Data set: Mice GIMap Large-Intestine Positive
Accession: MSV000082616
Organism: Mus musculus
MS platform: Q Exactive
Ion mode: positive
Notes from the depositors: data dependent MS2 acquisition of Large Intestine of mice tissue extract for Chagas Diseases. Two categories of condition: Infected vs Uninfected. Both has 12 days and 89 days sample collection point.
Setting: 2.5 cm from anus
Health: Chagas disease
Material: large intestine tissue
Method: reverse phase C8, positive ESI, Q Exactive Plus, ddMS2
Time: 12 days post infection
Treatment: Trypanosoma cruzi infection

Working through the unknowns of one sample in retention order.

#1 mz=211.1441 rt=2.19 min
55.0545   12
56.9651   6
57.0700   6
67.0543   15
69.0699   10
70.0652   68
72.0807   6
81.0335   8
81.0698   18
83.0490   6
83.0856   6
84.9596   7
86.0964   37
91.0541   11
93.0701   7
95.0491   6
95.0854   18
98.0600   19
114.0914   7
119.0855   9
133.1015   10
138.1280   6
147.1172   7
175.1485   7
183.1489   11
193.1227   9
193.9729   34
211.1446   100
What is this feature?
Assigned ions: 98.0600 C5H8NO+, 95.0854 C7H11+, 86.0964 C5H12N+, 81.0698 C6H9+, 70.0652 C4H8N+, 67.0543 C5H7+. [M+H]+ of C11H18N2O2; probably Cyclo(proline-leucine), CC(C)CC1NC(=O)C2CCCN2C1=O or a near isomer. Confidence 0.85.
Chance of each structure for C11H18N2O2 [M+H]+: Cyclo(proline-leucine), CC(C)CC1NC(=O)C2CCCN2C1=O: 0.35; not listed: 0.65

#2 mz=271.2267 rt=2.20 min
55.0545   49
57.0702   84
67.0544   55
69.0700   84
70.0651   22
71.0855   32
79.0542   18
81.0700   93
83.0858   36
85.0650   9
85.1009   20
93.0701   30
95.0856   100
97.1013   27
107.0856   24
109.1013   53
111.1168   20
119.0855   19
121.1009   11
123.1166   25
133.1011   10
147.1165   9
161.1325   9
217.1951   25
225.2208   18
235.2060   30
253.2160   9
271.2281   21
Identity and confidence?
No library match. No confident formula. Losses from the precursor: 2 H2O to 235.2060, CH2O2 to 225.2208, 3 H2O to 217.1951. By mass alone: 95.0856 C7H11+, 81.0700 C6H9+, 69.0700 C5H9+, 67.0544 C5H7+, 57.0702 C4H9+.

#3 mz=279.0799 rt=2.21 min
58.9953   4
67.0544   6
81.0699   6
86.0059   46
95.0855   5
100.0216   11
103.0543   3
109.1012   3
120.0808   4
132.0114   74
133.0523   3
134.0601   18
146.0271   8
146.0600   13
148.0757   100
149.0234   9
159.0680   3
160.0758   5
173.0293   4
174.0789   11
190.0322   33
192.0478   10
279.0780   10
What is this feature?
Main product ions: 148.0757 C9H10NO+, 132.0114 C4H6NO2S+. [M+H]+ of C13H14N2O3S, probably O=C(O)C1CSC(Cc2c[nH]c3ccc(O)cc23)N1. Class: Carboxylic acids and derivatives. Confidence 0.72.
Chance of each structure for C13H14N2O3S [M+H]+: O=C(O)C1CSC(Cc2c[nH]c3ccc(O)cc23)N1: 0.72; not listed: 0.28

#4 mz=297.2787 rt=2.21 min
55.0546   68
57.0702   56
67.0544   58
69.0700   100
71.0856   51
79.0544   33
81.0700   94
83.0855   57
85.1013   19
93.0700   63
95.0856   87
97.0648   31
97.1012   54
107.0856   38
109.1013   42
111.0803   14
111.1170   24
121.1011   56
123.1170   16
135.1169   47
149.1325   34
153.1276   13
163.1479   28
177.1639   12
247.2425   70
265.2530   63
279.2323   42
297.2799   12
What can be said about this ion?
Main product ions: 81.0700 C6H9+, 69.0700 C5H9+. A weak lead: FA 18:1 methyl ester, C19H36O2, [M+H]+. Confidence 0.65.

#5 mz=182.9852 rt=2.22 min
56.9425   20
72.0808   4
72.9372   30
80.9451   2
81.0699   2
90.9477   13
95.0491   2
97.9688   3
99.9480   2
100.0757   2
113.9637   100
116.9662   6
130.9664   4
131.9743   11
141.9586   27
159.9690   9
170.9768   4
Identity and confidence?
Likely inorganic or metal-containing ion. Confidence 0.80.

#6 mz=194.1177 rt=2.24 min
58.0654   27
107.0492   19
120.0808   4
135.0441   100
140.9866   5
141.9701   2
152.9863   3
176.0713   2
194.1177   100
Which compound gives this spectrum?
Assigned ions: 135.0441 C8H7O2+, 58.0654 C3H8N+. [M]+ of C11H16NO2; best candidate, uncertain: (4-carboxyphenyl)methyl-trimethylazanium, C[N+](C)(C)Cc1ccc(C(=O)O)cc1. Confidence 0.56.
Chance of each structure for C11H16NO2 [M]+: (4-carboxyphenyl)methyl-trimethylazanium, C[N+](C)(C)Cc1ccc(C(=O)O)cc1: 0.56; (3-carboxyphenyl)methyl-trimethylazanium, C[N+](C)(C)Cc1cccc(C(=O)O)c1: 0.06; not listed: 0.38

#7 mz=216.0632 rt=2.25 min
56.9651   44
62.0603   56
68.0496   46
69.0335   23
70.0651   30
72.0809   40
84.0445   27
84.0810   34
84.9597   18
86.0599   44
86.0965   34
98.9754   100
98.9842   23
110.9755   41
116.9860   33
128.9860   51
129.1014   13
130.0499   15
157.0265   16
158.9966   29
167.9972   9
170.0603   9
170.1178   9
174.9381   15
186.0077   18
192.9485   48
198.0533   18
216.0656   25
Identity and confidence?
Tentative composition C10H11NNaO3+. This ion alone may not settle the call.

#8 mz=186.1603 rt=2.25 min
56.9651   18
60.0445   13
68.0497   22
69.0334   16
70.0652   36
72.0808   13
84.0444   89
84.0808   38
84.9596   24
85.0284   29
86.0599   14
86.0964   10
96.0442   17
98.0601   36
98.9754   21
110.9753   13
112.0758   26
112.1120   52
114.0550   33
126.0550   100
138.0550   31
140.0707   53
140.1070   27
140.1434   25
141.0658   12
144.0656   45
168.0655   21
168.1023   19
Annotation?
Tentative composition C9H20N3O+. This ion alone may not settle the call.

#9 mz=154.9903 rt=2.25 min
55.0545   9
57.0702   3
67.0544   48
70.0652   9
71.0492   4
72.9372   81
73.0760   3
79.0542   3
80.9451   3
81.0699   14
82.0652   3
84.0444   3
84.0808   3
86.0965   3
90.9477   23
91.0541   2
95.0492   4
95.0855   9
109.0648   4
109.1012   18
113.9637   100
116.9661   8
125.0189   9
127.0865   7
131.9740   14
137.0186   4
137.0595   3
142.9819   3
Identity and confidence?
Reads as iron adduct ion (FeC4H7N2O+). Confidence 0.91.

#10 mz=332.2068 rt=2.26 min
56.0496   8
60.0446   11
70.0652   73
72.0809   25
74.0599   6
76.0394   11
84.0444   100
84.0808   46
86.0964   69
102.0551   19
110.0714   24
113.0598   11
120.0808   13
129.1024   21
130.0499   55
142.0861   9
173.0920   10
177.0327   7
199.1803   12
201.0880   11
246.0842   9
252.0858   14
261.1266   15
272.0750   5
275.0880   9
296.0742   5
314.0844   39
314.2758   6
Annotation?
Likely formula C16H29NO6 ([M+H]+, ion C16H30NO6+). This scan alone may not settle the call. Confidence 0.76.
Chance of each structure for C16H29NO6 [M+H]+: 3-hydroxyundecanoyl glutamic acid, CCCCCCCCC(O)CC(=O)NC(CCC(=O)O)C(=O)O (in silico): 0.12; not listed: 0.88

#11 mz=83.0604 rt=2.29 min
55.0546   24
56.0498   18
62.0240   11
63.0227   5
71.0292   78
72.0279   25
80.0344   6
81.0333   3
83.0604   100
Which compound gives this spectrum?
Likely formula C4H6N2 ([M+H]+, ion C4H7N2+).

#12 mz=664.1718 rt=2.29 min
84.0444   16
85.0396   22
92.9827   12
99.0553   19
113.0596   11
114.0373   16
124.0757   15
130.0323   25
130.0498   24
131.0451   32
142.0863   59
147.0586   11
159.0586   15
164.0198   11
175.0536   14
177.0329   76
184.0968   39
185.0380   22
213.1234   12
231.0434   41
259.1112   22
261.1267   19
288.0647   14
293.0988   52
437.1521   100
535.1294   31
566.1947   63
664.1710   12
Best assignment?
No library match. No confident formula. Losses from the precursor: H3PO4 to 566.1947, C5H7NO3 to 535.1294. By mass alone: 142.0863 C7H12NO2+, 130.0498 C5H8NO3+, 99.0553 C4H7N2O+, 85.0396 C3H5N2O+, 84.0444 C4H6NO+. Possible markers: 84.0444 (glutamate or glutamine fragment).

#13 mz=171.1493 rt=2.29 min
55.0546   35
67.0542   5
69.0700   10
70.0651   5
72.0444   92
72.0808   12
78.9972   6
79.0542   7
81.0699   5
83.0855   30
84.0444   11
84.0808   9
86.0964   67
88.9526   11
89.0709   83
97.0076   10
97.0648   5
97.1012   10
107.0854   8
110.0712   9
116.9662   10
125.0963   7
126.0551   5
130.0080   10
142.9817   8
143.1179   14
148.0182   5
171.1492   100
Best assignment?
Peaks explained: 89.0709 C3H9N2O+, 86.0964 C5H12N+, 72.0444 C3H6NO+. Likely formula C9H18N2O ([M+H]+, ion C9H19N2O+). Confidence 0.88.
Chance of each structure for C9H18N2O [M+H]+: 3-Cyclohexyl-1,1-dimethylurea, CN(C)C(=O)NC1CCCCC1: 0.15; [(E)-hex-2-enyl] N,N-dimethylcarbamimidate, CCCC=CCOC(=N)N(C)C: 0.04; not listed: 0.81

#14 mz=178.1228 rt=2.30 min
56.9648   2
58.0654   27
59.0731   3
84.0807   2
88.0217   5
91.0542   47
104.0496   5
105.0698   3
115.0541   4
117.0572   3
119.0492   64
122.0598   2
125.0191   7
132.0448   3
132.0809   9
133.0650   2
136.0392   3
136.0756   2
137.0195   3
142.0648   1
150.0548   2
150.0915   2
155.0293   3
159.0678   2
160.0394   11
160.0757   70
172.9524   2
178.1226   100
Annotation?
Fragments: 132.0809 C9H10N+, 119.0492 C8H7O+, 115.0541 C9H7+, 104.0496 C7H6N+, 91.0542 C7H7+, 58.0654 C3H8N+. Composition C11H16NO+; not identified further. Confidence 1.00.
Chance of each structure for C11H16NO [M]+: trimethyl(phenacyl)azanium, C[N+](C)(C)CC(=O)c1ccccc1: 0.49; not listed: 0.51

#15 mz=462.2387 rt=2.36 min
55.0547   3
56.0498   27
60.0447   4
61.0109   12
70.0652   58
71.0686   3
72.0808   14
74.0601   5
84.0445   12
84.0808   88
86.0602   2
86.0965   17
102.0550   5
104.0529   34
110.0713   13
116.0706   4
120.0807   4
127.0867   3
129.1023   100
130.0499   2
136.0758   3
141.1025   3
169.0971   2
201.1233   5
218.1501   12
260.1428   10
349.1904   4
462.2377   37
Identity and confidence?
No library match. Tentative formulas, best first: C27H32N3O4+ (88% of fragment height). The first would be C27H31N3O4 as [M+H]+. Under C27H32N3O4+: assigned ions: 129.1023 C6H13N2O+, 86.0965 C5H12N+, 84.0808 C5H10N+, 72.0808 C4H10N+, 70.0652 C4H8N+, 56.0498 C3H6N+.
